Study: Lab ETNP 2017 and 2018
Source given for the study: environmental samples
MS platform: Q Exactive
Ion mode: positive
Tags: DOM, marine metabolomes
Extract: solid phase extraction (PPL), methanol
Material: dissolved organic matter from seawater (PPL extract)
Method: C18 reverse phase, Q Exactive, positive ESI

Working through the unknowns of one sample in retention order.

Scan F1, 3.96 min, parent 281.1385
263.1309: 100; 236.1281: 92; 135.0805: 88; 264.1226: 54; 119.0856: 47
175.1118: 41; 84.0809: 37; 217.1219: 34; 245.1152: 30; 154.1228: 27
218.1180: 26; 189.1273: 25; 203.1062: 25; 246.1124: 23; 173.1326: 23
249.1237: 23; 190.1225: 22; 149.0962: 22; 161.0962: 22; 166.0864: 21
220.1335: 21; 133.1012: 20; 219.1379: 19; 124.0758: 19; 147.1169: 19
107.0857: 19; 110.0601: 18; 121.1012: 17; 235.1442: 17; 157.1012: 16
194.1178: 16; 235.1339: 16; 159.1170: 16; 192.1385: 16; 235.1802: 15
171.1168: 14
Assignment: Losses from the precursor: CH2O2 + H2O to 217.1219, C5H8O4 to 149.0962, C6H10O4 to 135.0805, C6H10O5 to 119.0856. By mass alone: 173.1326 C13H17+, 171.1168 C13H15+, 159.1170 C12H15+, 157.1012 C12H13+, 149.0962 C10H13O+, 147.1169 C11H15+, 135.0805 C9H11O+, 133.1012 C10H13+, 124.0758 C7H10NO+, 121.1012 C9H13+, 119.0856 C9H11+, 110.0601 C6H8NO+, 107.0857 C8H11+, 84.0809 C5H10N+.

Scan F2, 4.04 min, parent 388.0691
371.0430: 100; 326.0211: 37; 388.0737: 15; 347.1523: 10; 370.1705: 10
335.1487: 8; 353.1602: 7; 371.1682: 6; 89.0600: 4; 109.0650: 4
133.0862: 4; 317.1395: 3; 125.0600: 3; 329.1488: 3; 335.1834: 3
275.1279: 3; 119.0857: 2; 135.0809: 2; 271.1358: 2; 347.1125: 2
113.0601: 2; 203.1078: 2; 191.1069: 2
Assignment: Losses from the precursor: NH3 to 371.0430. Formula candidates: C18H15ClN3O5+ (54% of fragment height).

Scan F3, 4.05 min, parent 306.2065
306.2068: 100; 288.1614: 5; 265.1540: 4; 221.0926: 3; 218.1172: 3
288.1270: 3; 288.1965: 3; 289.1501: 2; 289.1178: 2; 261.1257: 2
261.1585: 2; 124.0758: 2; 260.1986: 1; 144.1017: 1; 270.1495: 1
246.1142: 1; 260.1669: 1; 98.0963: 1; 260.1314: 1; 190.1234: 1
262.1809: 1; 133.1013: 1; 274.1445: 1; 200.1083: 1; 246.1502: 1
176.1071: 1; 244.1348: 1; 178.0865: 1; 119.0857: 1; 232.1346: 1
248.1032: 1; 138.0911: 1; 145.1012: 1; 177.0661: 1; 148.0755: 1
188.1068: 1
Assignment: Ion formula probably C18H28NO3+. A better scan would help confirm this.

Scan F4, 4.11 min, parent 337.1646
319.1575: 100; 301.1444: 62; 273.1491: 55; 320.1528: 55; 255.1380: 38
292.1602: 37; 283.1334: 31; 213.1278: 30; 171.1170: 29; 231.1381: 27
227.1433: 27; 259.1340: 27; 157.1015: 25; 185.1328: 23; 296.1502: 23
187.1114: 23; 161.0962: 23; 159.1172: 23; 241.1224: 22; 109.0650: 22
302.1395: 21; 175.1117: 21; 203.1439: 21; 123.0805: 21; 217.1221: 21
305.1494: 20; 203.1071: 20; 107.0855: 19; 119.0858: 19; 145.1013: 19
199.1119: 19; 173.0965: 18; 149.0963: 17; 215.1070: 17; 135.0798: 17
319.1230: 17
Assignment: Losses from the precursor: 2 H2O to 301.1444, 3 H2O to 283.1334, CH2O2 + H2O to 273.1491, C6H12O6 to 157.1015. By mass alone: 171.1170 C13H15+, 159.1172 C12H15+, 157.1015 C12H13+, 149.0963 C10H13O+, 145.1013 C11H13+, 123.0805 C8H11O+, 119.0858 C9H11+, 109.0650 C7H9O+, 107.0855 C8H11+.

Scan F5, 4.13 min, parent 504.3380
89.0598: 100 [C4H9O2+]; 133.0860: 94 [C6H13O3+]; 177.1126: 30 [C8H17O4+]; 459.2805: 21 [C20H43O11+ loss of C2H7N]; 140.0677: 9
238.1539: 7; 87.0444: 7 [C4H7O2+]; 91.9864: 5; 173.1618: 4
Assignment: Tentatively CCOCCOCCOCCOCCOCCOCCOCCOCCOCCOCCO (C22H46O11, [M+NH4]+). Class: Organooxygen compounds. Estimated probability 0.63.
Structure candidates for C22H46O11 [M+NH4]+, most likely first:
  CCOCCOCCOCCOCCOCCOCCOCCOCCOCCOCCO, p=0.63
  OCCOCCOCCOCCOCCCCOCCOCCOCCOCCOCCO, p=0.03
  none of these, p=0.34

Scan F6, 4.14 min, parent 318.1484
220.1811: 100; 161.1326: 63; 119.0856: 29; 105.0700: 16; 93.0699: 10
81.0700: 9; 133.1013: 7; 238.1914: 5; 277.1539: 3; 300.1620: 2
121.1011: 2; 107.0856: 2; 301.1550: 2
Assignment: By mass alone: 161.1326 C12H17+, 133.1013 C10H13+, 119.0856 C9H11+, 105.0700 C8H9+, 93.0699 C7H9+, 81.0700 C6H9+. Formula candidates: C13H24N3O4S+ (83% of fragment height).

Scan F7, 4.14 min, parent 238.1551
238.1565: 100 [C12H20N3O2+ precursor]; 96.0808: 11 [C6H10N+]; 178.1344: 11 [C10H16N3+ loss of C2H4O2]; 220.1329: 4; 192.1378: 1
135.1168: 1 [C10H15+]; 147.1169: 1 [C11H15+ loss of CH5N3O2]; 138.1033: 1 [C7H12N3+]; 175.1115: 1; 133.1011: 1 [C10H13+]
138.0919: 1 [C8H12NO+]; 220.0981: 1; 121.1015: 1 [C9H13+]; 107.0857: 1 [C8H11+]; 221.1192: 1
202.1225: 1; 193.1212: 1; 178.0967: 1 [C9H12N3O+ loss of C3H8O]; 110.0604: 1 [C6H8NO+]; 161.0966: 1 [C11H13O+ loss of CH7N3O]
93.0703: 1 [C7H9+]
Assignment: Ion formula probably C12H20N3O2+. Estimated probability 0.79.

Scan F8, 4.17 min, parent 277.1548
277.1556: 100 [C15H21N2O3+ precursor]; 259.1458: 27; 124.0758: 12 [C7H10NO+]; 260.1285: 10 [C15H18NO3+ loss of NH3]; 236.1283: 9 [C13H18NO3+ loss of C2H3N]
232.1338: 9 [C14H18NO2+ loss of CH3NO]; 138.0914: 5 [C8H12NO+]; 171.1170: 5 [C13H15+]; 217.1205: 4; 213.1276: 4
173.0963: 4 [C12H13O+]; 231.1497: 4 [C14H19N2O+ loss of CH2O2]; 189.1273: 4 [C13H17O+ loss of C2H4N2O2]; 145.1012: 3 [C11H13+]; 190.1229: 3 [C12H16NO+ loss of C3H5NO2]
133.1014: 3 [C10H13+]; 214.1225: 3 [C14H16NO+ loss of CH5NO2]; 231.1383: 3; 136.0758: 3 [C8H10NO+]; 175.1118: 3 [C12H15O+]
185.1329: 3 [C14H17+ loss of CH4N2O3]; 199.1119: 3 [C14H15O+ loss of CH6N2O2]; 162.0914: 3 [C10H12NO+]; 157.1011: 3 [C12H13+]; 242.1178: 3 [C15H16NO2+ loss of H2O + NH3]
109.0650: 3 [C7H9O+]; 176.1072: 3 [C11H14NO+]; 122.0602: 3 [C7H8NO+]; 161.0964: 2 [C11H13O+]; 147.0807: 2 [C10H11O+]
137.0600: 2 [C8H9O2+]; 147.1168: 2 [C11H15+]; 95.0490: 2 [C6H7O+]; 110.0603: 2 [C6H8NO+]; 159.1166: 2 [C12H15+]
187.1122: 2 [C13H15O+ loss of C2H6N2O2]
Assignment: The ion is C15H21N2O3+. Estimated probability 0.99.

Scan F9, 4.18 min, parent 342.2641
342.2645: 100 [C19H36NO4+ precursor]; 274.2016: 45 [C14H28NO4+ loss of C5H8]; 256.1909: 25 [C14H26NO3+ loss of C5H10O]; 214.1439: 18 [C11H20NO3+]; 238.2164: 10 [C15H28NO+]
307.1541: 9; 289.1436: 7; 180.1747: 6 [C12H22N+]; 325.1671: 6; 99.0441: 5 [C5H7O2+]
198.1855: 5 [C12H24NO+]; 87.0441: 5 [C4H7O2+]; 116.0707: 4 [C5H10NO2+]; 243.1387: 4; 261.1494: 4
272.1864: 4 [C14H26NO4+ loss of C5H10]; 325.1285: 3; 238.1810: 3 [C14H24NO2+]; 271.1324: 3; 240.1961: 3 [C14H26NO2+]
307.1182: 3; 136.0759: 3 [C8H10NO+]; 196.1332: 3 [C11H18NO2+]; 301.1140: 2; 201.1280: 2
247.1328: 2; 324.1454: 2; 98.0603: 2 [C5H8NO+]; 109.0650: 2 [C7H9O+]; 161.0961: 2 [C11H13O+]
229.1227: 2; 170.1177: 2; 173.1328: 2; 175.1121: 2; 123.1171: 2
157.1012: 2
Assignment: Ion formula probably C19H36NO4+. Estimated probability 0.72.

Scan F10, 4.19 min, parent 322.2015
322.2020: 100 [C18H28NO4+ precursor]; 304.1568: 6; 305.1501: 6; 204.1385: 5 [C13H18NO+]; 163.1118: 4 [C11H15O+]
159.1169: 4 [C12H15+]; 98.0601: 3 [C5H8NO+]; 206.1175: 3 [C12H16NO2+]; 277.1554: 2; 304.1924: 2 [C18H26NO3+ loss of H2O]
166.0860: 2 [C9H12NO2+]; 281.1513: 2; 230.1532: 2 [C15H20NO+ loss of C3H8O3]; 286.1468: 2; 187.1116: 2 [C13H15O+]
286.1809: 1 [C18H24NO2+ loss of 2 H2O]; 213.1281: 1 [C15H17O+]; 287.1291: 1; 171.1170: 1 [C13H15+]; 258.1515: 1
157.1013: 1 [C12H13+]; 245.0630: 1; 244.1336: 1 [C15H18NO2+ loss of C3H10O2]; 138.0908: 1 [C8H12NO+]; 276.1971: 1 [C17H26NO2+ loss of CH2O2]
83.0495: 1 [C5H7O+]; 119.0853: 1 [C9H11+]; 276.1640: 1; 145.1015: 1 [C11H13+]; 202.1217: 1
124.0756: 1 [C7H10NO+]; 217.0688: 1; 189.1276: 1 [C13H17O+]; 173.0961: 1 [C12H13O+]; 304.1195: 1
185.0961: 1
Assignment: Ion formula probably C18H28NO4+. Estimated probability 0.66.

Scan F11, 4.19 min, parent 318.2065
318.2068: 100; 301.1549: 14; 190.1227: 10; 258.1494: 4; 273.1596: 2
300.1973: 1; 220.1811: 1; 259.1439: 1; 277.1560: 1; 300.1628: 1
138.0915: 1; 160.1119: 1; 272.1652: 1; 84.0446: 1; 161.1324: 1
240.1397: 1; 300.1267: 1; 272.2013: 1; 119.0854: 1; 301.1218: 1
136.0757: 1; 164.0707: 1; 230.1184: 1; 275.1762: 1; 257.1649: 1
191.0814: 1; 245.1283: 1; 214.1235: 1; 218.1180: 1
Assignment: Ion formula probably C19H28NO3+.

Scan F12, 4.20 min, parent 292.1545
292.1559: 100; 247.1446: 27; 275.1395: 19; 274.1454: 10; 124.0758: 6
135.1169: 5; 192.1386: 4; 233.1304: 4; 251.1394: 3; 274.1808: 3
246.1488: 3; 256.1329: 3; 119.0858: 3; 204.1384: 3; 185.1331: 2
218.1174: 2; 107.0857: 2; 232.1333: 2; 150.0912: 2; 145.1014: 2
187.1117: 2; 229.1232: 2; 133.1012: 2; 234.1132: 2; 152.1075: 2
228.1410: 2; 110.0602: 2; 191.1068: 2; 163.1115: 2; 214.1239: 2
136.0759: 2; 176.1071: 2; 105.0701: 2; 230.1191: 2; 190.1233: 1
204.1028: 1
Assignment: Likely formula C16H21NO4 ([M+H]+, ion C16H22NO4+).

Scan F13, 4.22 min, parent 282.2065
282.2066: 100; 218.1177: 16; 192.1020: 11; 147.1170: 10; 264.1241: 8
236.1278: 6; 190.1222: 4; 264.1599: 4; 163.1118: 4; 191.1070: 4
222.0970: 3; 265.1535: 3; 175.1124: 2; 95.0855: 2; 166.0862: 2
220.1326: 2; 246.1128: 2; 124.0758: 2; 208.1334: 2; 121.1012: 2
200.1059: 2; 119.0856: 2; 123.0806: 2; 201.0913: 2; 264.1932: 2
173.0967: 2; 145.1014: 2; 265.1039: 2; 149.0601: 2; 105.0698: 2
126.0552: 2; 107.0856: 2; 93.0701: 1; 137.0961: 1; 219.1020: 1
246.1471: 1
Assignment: Ion formula probably C16H28NO3+. A better scan would help confirm this.

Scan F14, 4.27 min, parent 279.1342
279.1346: 100 [C14H19N2O4+ precursor]; 219.0572: 64; 122.0601: 64 [C7H8NO+]; 140.1071: 45 [C8H14NO+]; 190.1227: 38 [C12H16NO+ loss of C2H3NO3]
235.1808: 25; 138.0914: 25 [C8H12NO+]; 261.1552: 20; 147.1169: 19 [C11H15+]; 164.1312: 19 [C10H16N2+•]
124.0759: 19 [C7H10NO+]; 261.1209: 18; 162.0915: 17 [C10H12NO+]; 234.1125: 15 [C13H16NO3+ loss of CH3NO]; 173.0962: 14 [C12H13O+]
220.1336: 13 [C13H18NO2+ loss of CHNO2]; 243.1354: 13; 192.1389: 12 [C12H18NO+ loss of C2HNO3]; 149.0234: 12 [C8H5O3+]; 119.0857: 12 [C9H11+]
262.1064: 11; 175.1122: 11 [C12H15O+]; 159.1173: 11 [C12H15+]; 215.1428: 11; 173.1325: 11 [C13H17+]
201.1275: 10; 145.1011: 10 [C11H13+]; 235.1454: 10 [C13H19N2O2+ loss of CO2]; 215.1068: 10; 262.1452: 9
233.1289: 9 [C13H17N2O2+ loss of CH2O2]; 238.1436: 9; 218.1183: 9 [C13H16NO2+ loss of CH3NO2]; 244.1329: 9; 107.0857: 9 [C8H11+]
187.1117: 8 [C13H15O+ loss of CH4N2O3]
Assignment: Ion formula probably C14H19N2O4+. A better scan would help confirm this. Estimated probability 0.84.

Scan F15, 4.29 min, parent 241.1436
95.0856: 100 [C7H11+]; 113.0962: 99 [C7H13O+]; 241.1443: 23 [C13H21O4+ precursor]; 205.1227: 14 [C13H17O2+ loss of 2 H2O]; 163.1120: 13 [C11H15O+ loss of C2H6O3]
135.1169: 13 [C10H15+]; 177.1276: 13 [C12H17O+ loss of CH2O2 + H2O]; 223.1315: 11; 111.0442: 10 [C6H7O2+]; 159.1170: 9 [C12H15+ loss of CH6O4]
223.0866: 9; 121.0649: 8 [C8H9O+]; 107.0856: 8 [C8H11+]; 121.1013: 7 [C9H13+]; 123.0806: 6 [C8H11O+]
181.1222: 6 [C11H17O2+ loss of C2H4O2]; 93.0700: 5 [C7H9+]; 196.1318: 5; 97.0285: 5 [C5H5O2+]; 119.0857: 5 [C9H11+]
109.1014: 5 [C8H13+]; 83.0858: 4; 137.0962: 4; 224.1286: 3; 135.0807: 3
136.1203: 3; 83.0494: 3; 187.1116: 3; 109.0650: 3; 137.0599: 3
149.0598: 3; 139.1116: 3; 85.1013: 3; 125.0963: 3; 145.1013: 2
165.0910: 2
Assignment: Likely formula C13H20O4 ([M+H]+, ion C13H21O4+). Estimated probability 0.84.

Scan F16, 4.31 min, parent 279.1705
279.1715: 100 [C15H23N2O3+ precursor]; 219.0572: 17; 122.0601: 11 [C7H8NO+]; 140.1071: 9 [C8H14NO+]; 235.1807: 5 [C14H23N2O+ loss of CO2]
261.1554: 4; 152.1072: 4 [C9H14NO+]; 261.1209: 4; 138.0916: 4 [C8H12NO+]; 234.1118: 3 [C13H16NO3+ loss of C2H7N]
124.0758: 3 [C7H10NO+]; 145.1012: 3 [C11H13+]; 149.0233: 3 [C8H5O3+]; 164.1309: 3 [C10H16N2+•]; 173.0962: 3 [C12H13O+]
243.1360: 3; 215.1059: 2 [C14H15O2+ loss of CH8N2O]; 190.1227: 2 [C12H16NO+ loss of C3H7NO2]; 220.1336: 2 [C13H18NO2+ loss of C2H5NO]; 163.1232: 2 [C10H15N2+]
105.0701: 2 [C8H9+]; 119.0857: 2 [C9H11+]; 201.1281: 2 [C14H17O+ loss of CH6N2O2]; 262.1444: 2 [C15H20NO3+ loss of NH3]; 159.1171: 2 [C12H15+]
262.1067: 2; 215.1417: 2; 157.1013: 2 [C12H13+]; 159.0806: 2 [C11H11O+]; 192.1388: 2 [C12H18NO+ loss of C3H5NO2]
133.1009: 2 [C10H13+]; 175.1119: 2 [C12H15O+]; 173.1327: 2 [C13H17+]; 187.1114: 2 [C13H15O+ loss of C2H8N2O2]; 109.1014: 2 [C8H13+]
161.0961: 2 [C11H13O+]
Assignment: The ion is C15H23N2O3+. Class: Carboxylic acids and derivatives. A better scan would help confirm this. Estimated probability 0.98.
